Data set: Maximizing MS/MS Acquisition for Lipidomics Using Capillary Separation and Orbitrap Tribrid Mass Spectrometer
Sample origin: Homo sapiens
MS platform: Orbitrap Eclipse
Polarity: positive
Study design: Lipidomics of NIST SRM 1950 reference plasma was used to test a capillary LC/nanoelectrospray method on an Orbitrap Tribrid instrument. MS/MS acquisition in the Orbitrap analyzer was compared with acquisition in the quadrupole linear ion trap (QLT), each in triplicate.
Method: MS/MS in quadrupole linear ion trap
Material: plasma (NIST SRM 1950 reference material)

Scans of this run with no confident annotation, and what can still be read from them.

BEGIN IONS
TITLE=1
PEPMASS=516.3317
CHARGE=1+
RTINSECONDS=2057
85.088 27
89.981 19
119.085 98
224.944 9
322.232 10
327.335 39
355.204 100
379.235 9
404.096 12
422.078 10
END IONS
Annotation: No formula scored well. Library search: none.

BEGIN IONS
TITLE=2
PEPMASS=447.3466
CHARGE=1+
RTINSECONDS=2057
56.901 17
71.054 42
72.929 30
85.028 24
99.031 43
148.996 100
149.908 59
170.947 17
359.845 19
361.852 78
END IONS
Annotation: Tentative composition C28H47O4+. Some main peaks are unassigned, so the spectrum may be mixed.

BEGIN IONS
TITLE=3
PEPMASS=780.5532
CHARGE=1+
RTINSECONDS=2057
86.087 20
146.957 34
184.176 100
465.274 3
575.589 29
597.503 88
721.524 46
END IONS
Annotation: Tentative composition C44H79NO8P+. This scan alone may not settle the call. Some main peaks are unassigned, so the spectrum may be mixed.

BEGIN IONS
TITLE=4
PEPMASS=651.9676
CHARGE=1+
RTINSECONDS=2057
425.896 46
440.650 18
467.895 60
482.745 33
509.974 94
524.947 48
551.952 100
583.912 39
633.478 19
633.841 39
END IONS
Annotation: Reads as inorganic or metal-containing ion. Confidence 0.65.

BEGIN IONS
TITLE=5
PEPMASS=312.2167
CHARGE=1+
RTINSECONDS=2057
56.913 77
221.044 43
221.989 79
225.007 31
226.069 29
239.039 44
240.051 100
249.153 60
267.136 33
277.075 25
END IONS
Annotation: Tentative composition C17H30NO4+. Some main peaks are unassigned, so the spectrum may be mixed.

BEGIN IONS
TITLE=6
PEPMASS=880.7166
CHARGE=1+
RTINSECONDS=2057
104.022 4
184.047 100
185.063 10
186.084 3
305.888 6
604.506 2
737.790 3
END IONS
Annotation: Ion formula C52H99NO7P+; adduct and structure open. This scan alone may not settle the call. Some main peaks are unassigned, so the spectrum may be mixed.

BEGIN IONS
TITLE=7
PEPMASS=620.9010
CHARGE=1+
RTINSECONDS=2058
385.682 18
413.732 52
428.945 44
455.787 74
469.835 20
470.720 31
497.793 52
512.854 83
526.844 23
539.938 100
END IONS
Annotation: Reads as inorganic or metal-containing ion. Confidence 0.65.

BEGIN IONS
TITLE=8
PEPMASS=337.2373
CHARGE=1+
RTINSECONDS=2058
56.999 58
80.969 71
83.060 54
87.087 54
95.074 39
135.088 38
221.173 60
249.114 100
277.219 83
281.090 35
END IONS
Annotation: Tentative composition C20H33O4+. Some main peaks are unassigned, so the spectrum may be mixed.

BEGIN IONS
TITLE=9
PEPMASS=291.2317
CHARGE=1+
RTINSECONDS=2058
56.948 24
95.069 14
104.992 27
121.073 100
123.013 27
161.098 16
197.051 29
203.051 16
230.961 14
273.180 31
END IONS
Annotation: Tentative composition C19H31O2+. Some main peaks are unassigned, so the spectrum may be mixed.

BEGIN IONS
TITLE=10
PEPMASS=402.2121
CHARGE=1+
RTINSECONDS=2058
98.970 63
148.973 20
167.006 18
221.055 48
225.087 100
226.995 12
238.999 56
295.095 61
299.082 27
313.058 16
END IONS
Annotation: Reads as siloxane background ion. This scan alone may not settle the call. Confidence 0.93.

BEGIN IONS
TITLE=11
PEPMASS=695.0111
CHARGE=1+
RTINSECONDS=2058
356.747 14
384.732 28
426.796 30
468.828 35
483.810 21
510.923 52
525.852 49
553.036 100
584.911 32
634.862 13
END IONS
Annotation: Reads as inorganic or metal-containing ion. Confidence 0.65.

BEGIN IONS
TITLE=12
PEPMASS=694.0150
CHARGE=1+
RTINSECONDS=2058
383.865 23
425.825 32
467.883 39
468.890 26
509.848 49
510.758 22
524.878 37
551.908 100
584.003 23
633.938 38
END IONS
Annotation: Reads as inorganic or metal-containing ion. Confidence 0.65.

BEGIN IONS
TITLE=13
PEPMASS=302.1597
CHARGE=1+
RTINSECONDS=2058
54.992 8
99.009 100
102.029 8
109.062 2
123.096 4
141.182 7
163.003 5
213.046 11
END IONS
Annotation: Ion formula C14H24NO6+; adduct and structure open. This scan alone may not settle the call.

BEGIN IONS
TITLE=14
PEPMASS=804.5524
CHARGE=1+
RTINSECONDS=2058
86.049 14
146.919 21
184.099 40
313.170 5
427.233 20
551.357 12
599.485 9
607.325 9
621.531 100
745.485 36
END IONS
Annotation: Tentative composition C44H80NNaO8P+. Confidence 0.57.

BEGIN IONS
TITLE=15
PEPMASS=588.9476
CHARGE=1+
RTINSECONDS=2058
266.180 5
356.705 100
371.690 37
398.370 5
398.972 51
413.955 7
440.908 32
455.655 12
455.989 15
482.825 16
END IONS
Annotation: Reads as inorganic or metal-containing ion. Confidence 0.65.

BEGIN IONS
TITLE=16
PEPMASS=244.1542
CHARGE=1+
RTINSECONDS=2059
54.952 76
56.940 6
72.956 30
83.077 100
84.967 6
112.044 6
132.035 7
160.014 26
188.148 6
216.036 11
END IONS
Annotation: Tentative composition C12H22NO4+. Some main peaks are unassigned, so the spectrum may be mixed.

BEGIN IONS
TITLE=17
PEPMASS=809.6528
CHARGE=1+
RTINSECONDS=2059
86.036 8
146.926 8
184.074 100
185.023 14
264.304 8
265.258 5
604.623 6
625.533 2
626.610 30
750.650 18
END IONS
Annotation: Tentative composition C47H90N2O6P+.

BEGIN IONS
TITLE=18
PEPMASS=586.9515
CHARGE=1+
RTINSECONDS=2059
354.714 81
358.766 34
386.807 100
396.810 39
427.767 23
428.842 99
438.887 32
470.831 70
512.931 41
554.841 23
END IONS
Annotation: Reads as inorganic or metal-containing ion. Confidence 0.65.

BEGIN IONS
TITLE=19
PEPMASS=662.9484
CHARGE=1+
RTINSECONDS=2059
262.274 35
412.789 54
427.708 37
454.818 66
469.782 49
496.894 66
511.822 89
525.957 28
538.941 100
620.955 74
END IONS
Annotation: Reads as inorganic or metal-containing ion. Confidence 0.65.

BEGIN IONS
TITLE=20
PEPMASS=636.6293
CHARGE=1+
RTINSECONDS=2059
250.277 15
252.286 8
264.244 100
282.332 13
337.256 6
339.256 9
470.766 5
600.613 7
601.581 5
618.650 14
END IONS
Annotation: Tentative composition C41H82NO3+. Confidence 0.73.

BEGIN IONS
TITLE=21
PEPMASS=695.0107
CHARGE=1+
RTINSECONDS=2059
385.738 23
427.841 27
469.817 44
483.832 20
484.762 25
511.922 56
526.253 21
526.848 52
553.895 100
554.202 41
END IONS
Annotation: Reads as inorganic or metal-containing ion. Confidence 0.65.

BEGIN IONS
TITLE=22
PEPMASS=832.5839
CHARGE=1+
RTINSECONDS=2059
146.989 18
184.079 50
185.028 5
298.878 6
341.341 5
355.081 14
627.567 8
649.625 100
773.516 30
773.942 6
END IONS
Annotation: Tentative composition C48H83NO8P+. This scan alone may not settle the call.

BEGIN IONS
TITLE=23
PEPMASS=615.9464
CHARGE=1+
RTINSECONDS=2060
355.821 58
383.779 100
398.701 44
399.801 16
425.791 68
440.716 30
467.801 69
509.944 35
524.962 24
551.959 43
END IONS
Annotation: Reads as inorganic or metal-containing ion. Confidence 0.65.

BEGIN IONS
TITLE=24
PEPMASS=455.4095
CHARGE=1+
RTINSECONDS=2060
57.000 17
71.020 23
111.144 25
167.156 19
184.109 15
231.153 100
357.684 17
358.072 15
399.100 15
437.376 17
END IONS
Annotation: Tentative composition C28H55O4+. This scan alone may not settle the call.

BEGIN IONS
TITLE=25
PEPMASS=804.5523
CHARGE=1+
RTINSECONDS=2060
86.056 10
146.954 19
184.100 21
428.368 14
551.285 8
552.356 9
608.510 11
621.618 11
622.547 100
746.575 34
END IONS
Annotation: C44H80NNaO8P+; most likely C44H80NO8P as [M+Na]+. No structure assigned. Class: Glycerophospholipids. This scan alone may not settle the call. Confidence 0.89.

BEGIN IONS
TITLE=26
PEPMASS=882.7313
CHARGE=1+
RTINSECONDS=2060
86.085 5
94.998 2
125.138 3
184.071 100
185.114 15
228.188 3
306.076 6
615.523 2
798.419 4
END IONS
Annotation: Tentative composition C52H101NO7P+.

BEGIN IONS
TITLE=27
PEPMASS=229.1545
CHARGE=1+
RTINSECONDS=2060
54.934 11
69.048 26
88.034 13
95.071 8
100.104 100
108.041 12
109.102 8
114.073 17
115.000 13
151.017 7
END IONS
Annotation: Tentative composition C11H21N2O3+. This scan alone may not settle the call. Some main peaks are unassigned, so the spectrum may be mixed.

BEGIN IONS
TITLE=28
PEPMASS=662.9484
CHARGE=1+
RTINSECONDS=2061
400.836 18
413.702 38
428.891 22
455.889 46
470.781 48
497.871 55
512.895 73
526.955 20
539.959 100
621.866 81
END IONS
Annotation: Reads as inorganic or metal-containing ion. Confidence 0.65.

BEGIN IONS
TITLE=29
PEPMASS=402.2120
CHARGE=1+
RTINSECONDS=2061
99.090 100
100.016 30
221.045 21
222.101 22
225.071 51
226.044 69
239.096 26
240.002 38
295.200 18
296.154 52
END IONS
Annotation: Reads as siloxane background ion. This scan alone may not settle the call. Confidence 0.93.

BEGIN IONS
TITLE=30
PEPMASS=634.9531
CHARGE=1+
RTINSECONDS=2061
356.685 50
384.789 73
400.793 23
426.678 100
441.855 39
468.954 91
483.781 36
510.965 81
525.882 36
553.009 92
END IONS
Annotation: Reads as inorganic or metal-containing ion. Confidence 0.65.
